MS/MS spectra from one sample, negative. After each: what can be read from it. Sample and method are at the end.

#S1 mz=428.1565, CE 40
59.0127 1595 C2H3O2-, 71.0132 782 C3H3O2-
78.0342 463 C5H4N-, 89.0241 405 C3H5O3-
102.0556 311, 106.9908 303
122.0237 10000 C6H4NO2-, 136.0394 6221 C7H6NO2-
164.0365 966, 214.0086 498
214.0302 4182, 224.0589 400
300.9982 1079, 428.1551 6533 C19H26NO10- (precursor)
Interpretation: Best ion formula, uncertain: C19H26NO10-. RT 5.6 min.

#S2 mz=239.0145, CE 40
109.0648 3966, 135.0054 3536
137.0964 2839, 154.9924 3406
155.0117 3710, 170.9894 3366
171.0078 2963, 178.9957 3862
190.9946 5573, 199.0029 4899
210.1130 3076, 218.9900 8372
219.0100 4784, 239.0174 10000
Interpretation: Unknown. The spectrum may be mixed. RT 5.6 min.

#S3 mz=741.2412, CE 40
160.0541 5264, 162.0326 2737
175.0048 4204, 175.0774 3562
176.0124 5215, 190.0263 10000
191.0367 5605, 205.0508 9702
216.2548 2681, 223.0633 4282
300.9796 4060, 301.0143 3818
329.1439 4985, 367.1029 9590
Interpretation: No annotation. RT 5.6 min.

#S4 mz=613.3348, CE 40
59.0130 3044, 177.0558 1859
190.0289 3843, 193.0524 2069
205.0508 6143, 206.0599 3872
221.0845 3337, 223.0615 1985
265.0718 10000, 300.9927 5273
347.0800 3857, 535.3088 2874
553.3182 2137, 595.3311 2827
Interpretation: No confident match or formula. The spectrum may be mixed. RT 5.6 min.

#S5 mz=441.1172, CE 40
59.0126 2443 C2H3O2-, 73.0284 1772 C3H5O2-
101.0240 1147 C4H5O3-, 147.0442 2725 C9H7O2-
160.0528 1392, 160.0885 2913
175.0760 1620, 175.1122 4792
219.1024 6104 C10H16FO4-, 284.1055 1891
329.1395 7163, 373.1293 10000
395.1118 4080, 441.1227 1346
Interpretation: Ion formula C21H20F3O7-; adduct and structure open. Another ion of the same compound would help confirm this. The spectrum may be mixed. RT 5.6 min.

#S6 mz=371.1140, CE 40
59.0126 10000 C2H3O2-, 71.0127 4882 C3H3O2-
85.0284 1998 C4H5O2-, 89.0233 5515 C3H5O3-
101.0232 3050 C4H5O3-, 113.0234 3208 C5H5O3-
119.0340 2170 C4H7O4-, 121.0285 6440 C7H5O2-
162.0315 3630 C9H6O3-•, 177.0551 3808 C10H9O3-
249.0619 4628, 267.0661 2141
282.0889 1815 C17H14O4-•, 327.1239 4165
Interpretation: Best ion formula, uncertain: C20H19O7-. Another ion of the same compound would help confirm this. The spectrum may be mixed. RT 5.6 min.

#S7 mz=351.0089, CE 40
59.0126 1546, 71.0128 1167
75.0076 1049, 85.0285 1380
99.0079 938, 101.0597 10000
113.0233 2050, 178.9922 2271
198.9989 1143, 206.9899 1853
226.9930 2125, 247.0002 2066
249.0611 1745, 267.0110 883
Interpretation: Candidate ion formulas, none certain: C9H13N4O5P2S-, score 0.10. The spectrum may be mixed. RT 5.6 min.

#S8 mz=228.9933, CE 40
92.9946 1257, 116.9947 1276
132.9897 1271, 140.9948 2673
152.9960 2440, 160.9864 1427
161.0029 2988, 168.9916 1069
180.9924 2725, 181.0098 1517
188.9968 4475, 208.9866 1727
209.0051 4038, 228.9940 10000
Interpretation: Losses from the precursor: HF to 208.9866. The spectrum may be mixed. RT 5.7 min.

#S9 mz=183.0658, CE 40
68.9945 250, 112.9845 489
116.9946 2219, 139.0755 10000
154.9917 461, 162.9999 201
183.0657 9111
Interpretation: Losses from the precursor: CO2 to 139.0755. Candidate ion formulas, none certain: C9H11O4-, score 0.59. If right, neutral C9H12O4, [M-H]-. RT 5.7 min.

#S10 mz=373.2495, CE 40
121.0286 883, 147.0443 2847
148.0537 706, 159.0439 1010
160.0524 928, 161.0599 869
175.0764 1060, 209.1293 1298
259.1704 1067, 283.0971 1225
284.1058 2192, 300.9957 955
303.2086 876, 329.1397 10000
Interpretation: Unknown. The spectrum may be mixed. RT 5.7 min.

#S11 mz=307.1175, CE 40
59.0126 4947 C2H3O2-, 71.0126 2103 C3H3O2-
89.0232 2706 C3H5O3-, 99.0802 2580 C6H11O-
101.0231 1883 C4H5O3-, 113.0233 1018 C5H5O3-
119.0338 1105 C4H7O4-, 127.0752 722 C7H11O2-
128.9957 521, 137.0960 1677 C9H13O-
145.0859 10000 C7H13O3-, 182.9887 512
239.1285 4754, 286.9998 517
Interpretation: Best ion formula, uncertain: C14H20NaO6-. Another ion of the same compound would help confirm this. The spectrum may be mixed. RT 5.7 min.

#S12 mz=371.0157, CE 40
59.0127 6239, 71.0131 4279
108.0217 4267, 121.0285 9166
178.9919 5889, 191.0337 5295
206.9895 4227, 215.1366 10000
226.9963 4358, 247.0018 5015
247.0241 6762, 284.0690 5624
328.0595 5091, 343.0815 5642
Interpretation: No annotation. The spectrum may be mixed. RT 5.7 min.

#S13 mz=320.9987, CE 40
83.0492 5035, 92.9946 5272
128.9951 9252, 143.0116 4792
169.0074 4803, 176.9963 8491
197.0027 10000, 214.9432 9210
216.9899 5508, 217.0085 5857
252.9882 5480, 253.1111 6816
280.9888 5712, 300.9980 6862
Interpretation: Likely metal adduct ion. A better scan would help confirm this. The spectrum may be mixed. RT 5.7 min.

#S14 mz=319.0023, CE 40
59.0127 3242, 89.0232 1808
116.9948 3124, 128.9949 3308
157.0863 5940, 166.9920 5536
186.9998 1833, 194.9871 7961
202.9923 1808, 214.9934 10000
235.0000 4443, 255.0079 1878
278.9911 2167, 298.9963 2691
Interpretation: Unknown. The spectrum may be mixed. RT 5.8 min.

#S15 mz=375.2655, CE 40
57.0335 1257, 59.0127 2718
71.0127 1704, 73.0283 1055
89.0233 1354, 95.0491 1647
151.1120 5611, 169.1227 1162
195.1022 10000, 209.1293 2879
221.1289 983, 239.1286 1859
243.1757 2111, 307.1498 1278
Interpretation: Unknown. The spectrum may be mixed. RT 5.8 min.

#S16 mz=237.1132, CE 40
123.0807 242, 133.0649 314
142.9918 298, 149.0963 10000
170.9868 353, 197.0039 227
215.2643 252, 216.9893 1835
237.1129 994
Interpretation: Candidate ion formulas, none certain: C13H17O4-, score 0.79. If right, neutral C13H18O4, [M-H]-. RT 5.8 min.

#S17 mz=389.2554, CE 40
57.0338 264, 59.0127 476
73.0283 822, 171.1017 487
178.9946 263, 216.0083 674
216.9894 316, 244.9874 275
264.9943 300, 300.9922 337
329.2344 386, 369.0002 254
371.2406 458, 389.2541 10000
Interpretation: Best ion formula, uncertain: C20H37O7-. RT 5.8 min.

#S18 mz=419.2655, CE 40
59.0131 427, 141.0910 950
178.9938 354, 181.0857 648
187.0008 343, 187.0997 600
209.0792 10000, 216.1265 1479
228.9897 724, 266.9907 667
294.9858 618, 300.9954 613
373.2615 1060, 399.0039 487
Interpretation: Best ion formula, uncertain: C21H39O8-. Another ion of the same compound would help confirm this. Some main peaks are unassigned, so the spectrum may be mixed. The spectrum may be mixed. RT 5.8 min.

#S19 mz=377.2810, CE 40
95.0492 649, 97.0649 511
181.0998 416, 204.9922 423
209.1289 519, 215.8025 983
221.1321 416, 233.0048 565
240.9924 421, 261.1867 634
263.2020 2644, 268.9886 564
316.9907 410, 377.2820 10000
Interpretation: Unassigned. The spectrum may be mixed. RT 5.9 min.

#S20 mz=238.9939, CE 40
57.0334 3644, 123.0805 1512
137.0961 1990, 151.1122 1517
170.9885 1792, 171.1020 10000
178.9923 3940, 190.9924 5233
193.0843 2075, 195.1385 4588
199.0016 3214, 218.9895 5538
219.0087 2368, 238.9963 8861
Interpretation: Unassigned. The spectrum may be mixed. RT 5.9 min.

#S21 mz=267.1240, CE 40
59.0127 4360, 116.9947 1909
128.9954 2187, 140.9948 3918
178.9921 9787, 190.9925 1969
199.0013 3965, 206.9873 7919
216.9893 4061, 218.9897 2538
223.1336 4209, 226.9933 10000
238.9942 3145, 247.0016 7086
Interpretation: Best ion formula, uncertain: C14H19O5-. This spectrum alone may not be enough to confirm it. Some main peaks are unassigned, so the spectrum may be mixed. The spectrum may be mixed. RT 5.9 min.

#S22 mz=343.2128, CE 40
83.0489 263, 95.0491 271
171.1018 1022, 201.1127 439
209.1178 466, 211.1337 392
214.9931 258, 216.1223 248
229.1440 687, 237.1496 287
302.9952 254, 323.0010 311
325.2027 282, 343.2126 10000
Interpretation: The ion at 171.1018 would be the monomer if this is a proton-bound dimer. RT 5.9 min.

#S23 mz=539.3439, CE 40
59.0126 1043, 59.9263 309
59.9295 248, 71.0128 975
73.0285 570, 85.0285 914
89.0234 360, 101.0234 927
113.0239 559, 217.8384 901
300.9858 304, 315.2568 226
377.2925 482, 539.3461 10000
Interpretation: Unknown. RT 5.9 min.

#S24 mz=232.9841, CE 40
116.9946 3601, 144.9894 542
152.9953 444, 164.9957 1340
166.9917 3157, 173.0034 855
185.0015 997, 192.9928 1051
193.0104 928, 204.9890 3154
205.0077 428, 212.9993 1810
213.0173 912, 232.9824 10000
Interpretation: Best ion formula, uncertain: C7F7O-. RT 5.9 min.

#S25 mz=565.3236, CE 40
55.0182 627 C3H3O-, 59.0126 5864 C2H3O2-
60.0162 624, 71.0127 2052 C3H3O2-
73.0288 865 C3H5O2-, 85.0292 1214 C4H5O2-
89.0241 1028 C3H5O3-, 101.0242 1470 C4H5O3-
113.0231 1709 C5H5O3-, 300.9797 806
504.3329 721, 505.3343 5342
519.3182 10000, 523.3469 1581
Interpretation: Best ion formula, uncertain: C27H49O12-. Another ion of the same compound would help confirm this. The spectrum may be mixed. RT 6.0 min.

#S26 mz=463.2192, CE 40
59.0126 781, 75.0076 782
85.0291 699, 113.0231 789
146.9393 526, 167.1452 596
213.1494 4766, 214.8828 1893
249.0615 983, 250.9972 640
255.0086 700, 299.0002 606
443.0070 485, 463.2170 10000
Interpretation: Ion formula C21H35O11-; adduct and structure open. The spectrum may be mixed. RT 6.0 min.

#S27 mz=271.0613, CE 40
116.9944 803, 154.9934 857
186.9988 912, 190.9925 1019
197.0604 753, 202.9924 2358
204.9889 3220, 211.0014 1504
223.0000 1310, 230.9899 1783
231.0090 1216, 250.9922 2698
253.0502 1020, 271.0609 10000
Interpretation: C15H11O5-; most likely C15H12O5 as [M-H]-. No structure assigned. The spectrum may be mixed. RT 6.0 min.

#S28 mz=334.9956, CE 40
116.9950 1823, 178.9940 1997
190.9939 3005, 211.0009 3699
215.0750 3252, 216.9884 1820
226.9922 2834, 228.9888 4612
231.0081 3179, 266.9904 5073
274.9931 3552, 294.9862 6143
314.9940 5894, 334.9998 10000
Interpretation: No confident match or formula. The spectrum may be mixed. RT 6.0 min.

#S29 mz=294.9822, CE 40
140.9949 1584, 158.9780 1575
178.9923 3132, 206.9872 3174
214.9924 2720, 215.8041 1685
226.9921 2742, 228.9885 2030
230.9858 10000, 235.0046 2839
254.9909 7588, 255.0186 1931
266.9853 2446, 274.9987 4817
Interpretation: Best ion formula, uncertain: C6H3F7NaO4-. Another ion of the same compound would help confirm this. The spectrum may be mixed. RT 6.0 min.

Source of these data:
Sample origin: Triticum aestivum
Instrument: Thermo Q Exactive HF-X Orbitrap
Material: grain
Extract: 80% methanol
Method: negative polarity, C18
Strain: Zhoumai 22
This injection: sample source: wheat grains; cultivar: ZM22
Title: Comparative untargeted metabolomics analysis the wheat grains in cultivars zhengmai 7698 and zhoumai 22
